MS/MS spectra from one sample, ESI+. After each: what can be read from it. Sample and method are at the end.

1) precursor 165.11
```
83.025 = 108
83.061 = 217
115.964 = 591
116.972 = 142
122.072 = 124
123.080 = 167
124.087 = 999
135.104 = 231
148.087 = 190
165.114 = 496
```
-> Small ions: 83.061 C4H7N2+. tR 534 s.

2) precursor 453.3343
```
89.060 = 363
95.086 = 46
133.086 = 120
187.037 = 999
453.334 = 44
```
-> Small ions: 133.086 C6H13O3+, 89.060 C4H9O2+. tR 526 s.

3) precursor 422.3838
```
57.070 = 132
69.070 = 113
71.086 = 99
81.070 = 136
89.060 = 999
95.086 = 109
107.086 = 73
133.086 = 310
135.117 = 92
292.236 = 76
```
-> Small ions: 135.117 C10H15+, 133.086 C6H13O3+, 107.086 C8H11+, 95.086 C7H11+, 89.060 C4H9O2+, 81.070 C6H9+, 69.070 C5H9+, 57.070 C4H9+. tR 544 s.

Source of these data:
Organism or sample type: Euphorbiaceae
Mass spectrometer: Q-Exactive Plus
Preparation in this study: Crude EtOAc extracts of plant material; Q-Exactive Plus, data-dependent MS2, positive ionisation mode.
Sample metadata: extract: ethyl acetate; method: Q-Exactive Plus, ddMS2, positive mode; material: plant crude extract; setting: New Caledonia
Project: New Caledonian Euphorbiaceae part1
